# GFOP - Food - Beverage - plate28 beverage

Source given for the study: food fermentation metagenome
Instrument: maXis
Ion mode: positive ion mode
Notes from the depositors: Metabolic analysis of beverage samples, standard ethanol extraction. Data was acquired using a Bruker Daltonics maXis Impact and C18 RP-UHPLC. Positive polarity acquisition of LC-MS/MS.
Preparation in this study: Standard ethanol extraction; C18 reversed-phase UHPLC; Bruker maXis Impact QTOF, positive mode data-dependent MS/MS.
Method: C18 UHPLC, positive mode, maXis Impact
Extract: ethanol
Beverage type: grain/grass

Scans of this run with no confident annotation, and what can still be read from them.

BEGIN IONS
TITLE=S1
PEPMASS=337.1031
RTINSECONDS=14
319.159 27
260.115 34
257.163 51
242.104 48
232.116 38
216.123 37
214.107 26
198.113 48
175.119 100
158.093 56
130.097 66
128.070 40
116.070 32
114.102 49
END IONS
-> By mass alone: 128.070 C6H10NO2+.

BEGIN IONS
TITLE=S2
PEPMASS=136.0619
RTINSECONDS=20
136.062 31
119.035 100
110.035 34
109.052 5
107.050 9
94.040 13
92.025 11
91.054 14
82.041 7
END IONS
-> Best ion formula, uncertain: C5H6N5+. This spectrum alone may not be enough to confirm it. Confidence 0.83.
Assigned peaks: m/z 136.062 C5H6N5+ precursor; m/z 119.035 C5H3N4+ (loss of NH3); m/z 109.052 C4H5N4+ (loss of HCN); m/z 94.040 C4H4N3+ (loss of CH2N2); m/z 92.025 C4H2N3+ (loss of CH4N2); m/z 82.041 C3H4N3+ (loss of C2H2N2)

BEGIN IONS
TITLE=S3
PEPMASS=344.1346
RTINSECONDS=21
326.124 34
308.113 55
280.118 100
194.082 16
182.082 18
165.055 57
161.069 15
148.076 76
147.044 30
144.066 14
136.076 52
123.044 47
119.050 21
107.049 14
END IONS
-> [M+H]+ of C15H21NO8; probably N-Fructosyl tyrosine, O=C(O)C(Cc1ccc(O)cc1)NCC1(O)OC(CO)C(O)C1O or a near isomer. Likely class: Carboxylic acids and derivatives. Confidence 0.81.
Assigned peaks: m/z 326.124 C15H20NO7+ (loss of H2O); m/z 308.113 C15H18NO6+ (loss of 2 H2O); m/z 280.118 C14H18NO5+ (loss of CH2O2 + H2O); m/z 194.082 C10H12NO3+ (loss of C5H10O5); m/z 182.082 C9H12NO3+ (loss of C6H10O5); m/z 165.055 C9H9O3+ (loss of C6H13NO5); m/z 148.076 C9H10NO+ (loss of C6H12O7); m/z 147.044 C9H7O2+ (loss of C6H15NO6); m/z 144.066 C6H10NO3+; m/z 136.076 C8H10NO+; m/z 123.044 C7H7O2+; m/z 119.050 C8H7O+; m/z 107.049 C7H7O+
Chance of each structure for C15H21NO8 [M+H]+: N-(1-deoxy-fructopyranos-1-yl)-tyrosine betaine, O=C(O)C(Cc1ccc(O)cc1)NCC1(O)OCC(O)C(O)C1O 0.16; N-Fructosyl tyrosine, O=C(O)C(Cc1ccc(O)cc1)NCC1(O)OC(CO)C(O)C1O 0.16; O=C(O)C(Cc1ccc(O)cc1)NCC(=O)C(O)C(O)C(O)CO 0.04; something else 0.64

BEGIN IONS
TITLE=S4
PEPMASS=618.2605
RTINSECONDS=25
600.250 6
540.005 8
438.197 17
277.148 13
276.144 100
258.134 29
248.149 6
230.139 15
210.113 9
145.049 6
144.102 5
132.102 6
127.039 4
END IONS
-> Ion C24H44NO17+, likely [M+H]+ of C24H43NO17; structure open. Confidence 0.85.
Assigned peaks: m/z 600.250 C24H42NO16+ (loss of H2O); m/z 438.197 C18H32NO11+ (loss of C6H12O6); m/z 276.144 C12H22NO6+; m/z 258.134 C12H20NO5+; m/z 248.149 C11H22NO5+; m/z 230.139 C11H20NO4+; m/z 210.113 C11H16NO3+; m/z 145.049 C6H9O4+; m/z 144.102 C7H14NO2+; m/z 132.102 C6H14NO2+; m/z 127.039 C6H7O3+

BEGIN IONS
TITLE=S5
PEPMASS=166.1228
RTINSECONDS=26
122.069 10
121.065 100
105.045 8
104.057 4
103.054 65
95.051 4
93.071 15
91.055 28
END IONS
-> Ion formula C10H16NO+; adduct and structure open. This scan alone may not settle the call. Confidence 0.98.
Assigned peaks: m/z 121.065 C8H9O+ (loss of C2H7N); m/z 103.054 C8H7+ (loss of C2H9NO); m/z 93.071 C7H9+ (loss of C3H7NO); m/z 91.055 C7H7+ (loss of C3H9NO)

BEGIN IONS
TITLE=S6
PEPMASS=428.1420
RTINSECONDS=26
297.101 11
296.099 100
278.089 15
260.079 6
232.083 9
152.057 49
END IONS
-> Ion C16H22N5O9+, likely [M+H]+ of C16H21N5O9; structure open. Likely class: Purine nucleosides. Confidence 0.84.
Assigned peaks: m/z 296.099 C11H14N5O5+ (loss of C5H8O4); m/z 278.089 C11H12N5O4+ (loss of C5H10O5); m/z 260.079 C11H10N5O3+ (loss of C5H12O6); m/z 232.083 C10H10N5O2+ (loss of C6H12O7); m/z 152.057 C5H6N5O+

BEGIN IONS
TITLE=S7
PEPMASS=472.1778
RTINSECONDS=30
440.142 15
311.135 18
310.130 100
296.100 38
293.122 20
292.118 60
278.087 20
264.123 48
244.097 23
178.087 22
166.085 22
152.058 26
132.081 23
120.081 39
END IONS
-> By mass alone: 132.081 C9H10N+, 120.081 C8H10N+.

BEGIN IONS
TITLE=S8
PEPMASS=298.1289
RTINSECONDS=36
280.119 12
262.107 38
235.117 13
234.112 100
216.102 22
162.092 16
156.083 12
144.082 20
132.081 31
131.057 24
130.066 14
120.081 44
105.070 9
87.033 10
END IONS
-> Ion C14H20NO6+, likely [M+H]+ of C14H19NO6; structure open. Likely class: Carboxylic acids and derivatives. Confidence 0.99.
Assigned peaks: m/z 280.119 C14H18NO5+ (loss of H2O); m/z 262.107 C14H16NO4+ (loss of 2 H2O); m/z 216.102 C13H14NO2+ (loss of CH6O4); m/z 162.092 C10H12NO+ (loss of C4H8O5); m/z 144.082 C10H10N+ (loss of C4H10O6); m/z 132.081 C9H10N+ (loss of C5H10O6); m/z 130.066 C9H8N+ (loss of C5H12O6); m/z 120.081 C8H10N+ (loss of C6H10O6); m/z 105.070 C8H9+ (loss of C6H11NO6)
Chance of each structure for C14H19NO6 [M+H]+: O=C(O)C(Cc1ccccc1)NCC1(O)OCC(O)C1O 0.28; O=CC(NC(Cc1ccccc1)C(=O)O)C(O)C(O)CO (in silico) 0.05; O=C(O)C(Cc1ccccc1)N=CC(O)C(O)C(O)CO (in silico) 0.03; something else 0.64

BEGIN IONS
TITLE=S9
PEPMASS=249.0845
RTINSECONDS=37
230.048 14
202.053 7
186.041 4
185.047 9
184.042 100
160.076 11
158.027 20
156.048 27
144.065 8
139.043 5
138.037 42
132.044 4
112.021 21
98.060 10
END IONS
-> Ion formula C10H14N2NaO4+; adduct and structure open. Another ion of the same compound would help confirm this. Some main peaks are unassigned, so the spectrum may be mixed.

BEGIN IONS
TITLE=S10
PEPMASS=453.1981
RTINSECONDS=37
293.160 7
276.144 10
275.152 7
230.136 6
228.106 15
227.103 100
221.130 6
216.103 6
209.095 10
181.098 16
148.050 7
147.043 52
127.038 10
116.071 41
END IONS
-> Best ion formula, uncertain: C20H29N4O8+. Confidence 0.81.
Assigned peaks: m/z 293.160 C13H25O7+ (loss of C7H4N4O); m/z 276.144 C12H22NO6+ (loss of C8H7N3O2); m/z 227.103 C10H15N2O4+; m/z 216.103 C13H14NO2+; m/z 209.095 C13H11N3+•; m/z 181.098 C9H13N2O2+; m/z 148.050 C7H6N3O+; m/z 147.043 C9H7O2+; m/z 127.038 C6H7O3+; m/z 116.071 C5H10NO2+

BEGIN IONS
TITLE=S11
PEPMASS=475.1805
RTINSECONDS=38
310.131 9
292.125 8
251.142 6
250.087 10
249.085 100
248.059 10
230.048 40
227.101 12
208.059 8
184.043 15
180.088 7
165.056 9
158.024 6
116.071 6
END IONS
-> Best ion formula, uncertain: C20H28N4NaO8+. Another ion of the same compound would help confirm this. Confidence 0.79.
Assigned peaks: m/z 249.085 C10H14N2NaO4+; m/z 227.101 C8H16N2NaO4+; m/z 208.059 C8H11NNaO4+; m/z 165.056 C9H9O3+; m/z 116.071 C5H10NO2+

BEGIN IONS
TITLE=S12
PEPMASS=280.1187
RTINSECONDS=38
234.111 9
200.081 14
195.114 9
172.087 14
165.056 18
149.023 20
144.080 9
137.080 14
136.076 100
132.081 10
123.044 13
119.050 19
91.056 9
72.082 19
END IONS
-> Ion C14H18NO5+, likely [M+H]+ of C14H17NO5; structure open. Likely class: Carboxylic acids and derivatives. Confidence 0.80.
Assigned peaks: m/z 149.023 C8H5O3+ (loss of C6H13NO2); m/z 136.076 C8H10NO+ (loss of C6H8O4); m/z 132.081 C9H10N+ (loss of C5H8O5); m/z 123.044 C7H7O2+ (loss of C7H11NO3); m/z 119.050 C8H7O+ (loss of C6H11NO4); m/z 72.082 C4H10N+

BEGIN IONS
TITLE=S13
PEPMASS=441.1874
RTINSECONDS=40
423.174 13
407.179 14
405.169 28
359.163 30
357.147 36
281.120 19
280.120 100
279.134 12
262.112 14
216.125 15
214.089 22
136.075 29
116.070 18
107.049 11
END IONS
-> Mass differences fit C6H10O5 to 279.134. By mass alone: 107.049 C7H7O+.

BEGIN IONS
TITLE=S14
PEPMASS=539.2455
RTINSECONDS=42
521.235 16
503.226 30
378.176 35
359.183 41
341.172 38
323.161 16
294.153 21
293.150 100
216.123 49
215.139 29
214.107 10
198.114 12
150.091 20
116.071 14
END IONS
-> Ion C22H39N2O13+, likely [M+H]+ of C22H38N2O13; structure open. Confidence 0.89.
Assigned peaks: m/z 521.235 C22H37N2O12+ (loss of H2O); m/z 503.226 C22H35N2O11+ (loss of 2 H2O); m/z 378.176 C16H28NO9+ (loss of C6H11NO4); m/z 359.183 C16H27N2O7+ (loss of C6H12O6); m/z 341.172 C16H25N2O6+ (loss of C6H14O7); m/z 293.150 C15H21N2O4+; m/z 216.123 C10H18NO4+; m/z 215.139 C10H19N2O3+; m/z 214.107 C10H16NO4+; m/z 150.091 C9H12NO+; m/z 116.071 C5H10NO2+

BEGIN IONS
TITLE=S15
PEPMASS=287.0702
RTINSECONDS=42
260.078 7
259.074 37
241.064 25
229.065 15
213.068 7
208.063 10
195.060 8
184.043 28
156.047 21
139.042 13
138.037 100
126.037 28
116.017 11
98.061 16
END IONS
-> Best ion formula, uncertain: C11H15N2O5S+. Confidence 0.71.
Assigned peaks: m/z 259.074 C10H15N2O4S+ (loss of CO); m/z 241.064 C10H13N2O3S+ (loss of CH2O2); m/z 229.065 C9H13N2O3S+ (loss of C2H2O2); m/z 184.043 C8H10NO2S+ (loss of C3H5NO3); m/z 138.037 C7H8NS+ (loss of C4H7NO5); m/z 126.037 C6H8NS+ (loss of C5H7NO5); m/z 116.017 C4H6NOS+ (loss of C7H9NO4); m/z 98.061 C5H8NO+ (loss of C6H7NO4S)

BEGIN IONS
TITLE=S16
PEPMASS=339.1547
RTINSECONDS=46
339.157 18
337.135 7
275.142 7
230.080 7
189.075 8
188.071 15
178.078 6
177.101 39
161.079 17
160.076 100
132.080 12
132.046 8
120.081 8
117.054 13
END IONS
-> Mass differences fit C6H10O5 to 177.101. By mass alone: 120.081 C8H10N+.

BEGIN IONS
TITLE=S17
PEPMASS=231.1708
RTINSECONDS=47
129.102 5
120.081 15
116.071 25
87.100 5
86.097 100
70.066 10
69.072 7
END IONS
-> [M+H]+ of C11H22N2O3; a weak lead is H-Ile-Val-OH, CCC(C)C(N)C(=O)NC(C(=O)O)C(C)C or something close to it. Likely class: Carboxylic acids and derivatives. Confidence 0.58.
Assigned peaks: m/z 129.102 C6H13N2O+ (loss of C5H10O2); m/z 120.081 C8H10N+ (loss of C3H13NO3); m/z 116.071 C5H10NO2+ (loss of C6H13NO); m/z 86.097 C5H12N+ (loss of C6H11NO3)
Chance of each structure for C11H22N2O3 [M+H]+: H-Ile-Val-OH, CCC(C)C(N)C(=O)NC(C(=O)O)C(C)C 0.11; Leucylvaline, CC(C)CC(N)C(=O)NC(C(=O)O)C(C)C 0.09; something else 0.80

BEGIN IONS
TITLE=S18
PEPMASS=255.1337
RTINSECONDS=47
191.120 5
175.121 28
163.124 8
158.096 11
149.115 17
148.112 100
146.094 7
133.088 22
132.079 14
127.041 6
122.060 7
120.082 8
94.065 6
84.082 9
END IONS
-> By mass alone: 148.112 C10H14N+, 122.060 C7H8NO+, 94.065 C6H8N+.

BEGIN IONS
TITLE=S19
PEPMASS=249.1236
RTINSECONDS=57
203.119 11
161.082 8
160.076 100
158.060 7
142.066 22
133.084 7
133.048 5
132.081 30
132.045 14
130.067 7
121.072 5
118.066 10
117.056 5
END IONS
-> Ion C13H17N2O3+, likely [M+H]+ of C13H16N2O3; structure open. Likely class: Indoles and derivatives. Confidence 0.88.
Assigned peaks: m/z 203.119 C12H15N2O+ (loss of CH2O2); m/z 160.076 C10H10NO+ (loss of C3H7NO2); m/z 158.060 C10H8NO+ (loss of C3H9NO2); m/z 142.066 C10H8N+ (loss of C3H9NO3); m/z 132.081 C9H10N+ (loss of C4H7NO3); m/z 132.045 C8H6NO+ (loss of C5H11NO2); m/z 118.066 C8H8N+ (loss of C5H9NO3)
Chance of each structure for C13H16N2O3 [M+H]+: CC(NCCc1c[nH]c2ccc(O)cc12)C(=O)O 0.13; CC(O)C(=O)NCCc1c[nH]c2ccc(O)cc12 (in silico) 0.07; something else 0.80

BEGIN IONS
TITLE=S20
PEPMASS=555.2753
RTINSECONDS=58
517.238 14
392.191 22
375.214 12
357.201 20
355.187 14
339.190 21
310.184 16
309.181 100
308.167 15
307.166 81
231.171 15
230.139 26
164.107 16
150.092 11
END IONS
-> By mass alone: 164.107 C10H14NO+, 150.092 C9H12NO+.

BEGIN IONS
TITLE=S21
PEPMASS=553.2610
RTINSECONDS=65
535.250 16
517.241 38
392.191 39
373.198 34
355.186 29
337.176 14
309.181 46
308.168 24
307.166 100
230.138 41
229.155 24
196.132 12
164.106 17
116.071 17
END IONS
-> Best ion formula, uncertain: C23H41N2O13+. Confidence 0.52.
Assigned peaks: m/z 535.250 C23H39N2O12+ (loss of H2O); m/z 517.241 C23H37N2O11+ (loss of 2 H2O); m/z 392.191 C17H30NO9+ (loss of C6H11NO4); m/z 373.198 C17H29N2O7+ (loss of C6H12O6); m/z 355.186 C17H27N2O6+ (loss of C6H14O7); m/z 309.181 C16H25N2O4+; m/z 230.138 C11H20NO4+; m/z 229.155 C11H21N2O3+; m/z 116.071 C5H10NO2+

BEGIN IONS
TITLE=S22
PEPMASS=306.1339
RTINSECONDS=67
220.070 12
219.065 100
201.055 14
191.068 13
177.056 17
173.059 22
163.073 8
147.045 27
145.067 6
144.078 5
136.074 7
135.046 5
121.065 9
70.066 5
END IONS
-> Formula candidates: C16H20NO5+ 0.61. Under C16H20NO5+: fragment formulas: 219.065 C12H11O4+, 201.055 C12H9O3+, 121.065 C8H9O+, 70.066 C4H8N+.

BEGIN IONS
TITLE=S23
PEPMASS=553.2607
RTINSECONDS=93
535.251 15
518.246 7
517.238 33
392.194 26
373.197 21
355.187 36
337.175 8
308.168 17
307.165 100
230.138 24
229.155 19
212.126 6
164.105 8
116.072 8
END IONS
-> Best ion formula, uncertain: C23H41N2O13+. Confidence 0.52.
Assigned peaks: m/z 535.251 C23H39N2O12+ (loss of H2O); m/z 517.238 C23H37N2O11+ (loss of 2 H2O); m/z 392.194 C20H28N2O6+•; m/z 373.197 C17H29N2O7+ (loss of C6H12O6); m/z 355.187 C17H27N2O6+ (loss of C6H14O7); m/z 229.155 C11H21N2O3+; m/z 116.072 C5H10NO2+

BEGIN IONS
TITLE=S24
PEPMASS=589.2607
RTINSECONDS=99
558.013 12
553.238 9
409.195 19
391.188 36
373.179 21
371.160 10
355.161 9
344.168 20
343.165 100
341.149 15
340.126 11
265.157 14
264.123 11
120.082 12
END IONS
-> Best ion formula, uncertain: C26H41N2O13+.

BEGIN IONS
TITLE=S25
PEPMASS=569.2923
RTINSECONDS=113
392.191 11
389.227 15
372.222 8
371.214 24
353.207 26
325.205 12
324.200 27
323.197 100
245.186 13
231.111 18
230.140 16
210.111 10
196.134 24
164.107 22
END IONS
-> Mass differences fit C12H20O10 to 245.186. By mass alone: 164.107 C10H14NO+.

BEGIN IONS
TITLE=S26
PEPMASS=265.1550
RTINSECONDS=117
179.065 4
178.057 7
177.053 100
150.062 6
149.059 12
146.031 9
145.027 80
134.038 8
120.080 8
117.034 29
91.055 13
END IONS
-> Best ion formula, uncertain: C14H21N2O3+. This spectrum alone may not be enough to confirm it.

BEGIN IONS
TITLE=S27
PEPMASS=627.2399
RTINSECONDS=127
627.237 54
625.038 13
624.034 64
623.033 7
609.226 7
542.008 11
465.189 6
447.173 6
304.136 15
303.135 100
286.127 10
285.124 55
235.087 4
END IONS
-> Best ion formula, uncertain: C28H39N2O14+. Confidence 0.80.
Assigned peaks: m/z 627.237 C28H39N2O14+ precursor; m/z 465.189 C22H29N2O9+ (loss of C6H10O5); m/z 303.135 C16H19N2O4+; m/z 285.124 C16H17N2O3+; m/z 235.087 C15H11N2O+

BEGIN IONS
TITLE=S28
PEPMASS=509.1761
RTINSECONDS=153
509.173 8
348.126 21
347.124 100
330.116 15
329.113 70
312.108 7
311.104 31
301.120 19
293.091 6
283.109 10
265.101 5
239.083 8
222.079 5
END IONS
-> Mass differences fit C6H10O5 to 347.124, C6H12O6 to 329.113.

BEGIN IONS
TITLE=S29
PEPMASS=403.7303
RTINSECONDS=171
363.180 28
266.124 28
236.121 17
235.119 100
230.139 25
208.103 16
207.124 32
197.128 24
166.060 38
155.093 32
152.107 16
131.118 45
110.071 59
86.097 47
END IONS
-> By mass alone: 131.118 C6H15N2O+, 110.071 C5H8N3+, 86.097 C5H12N+.
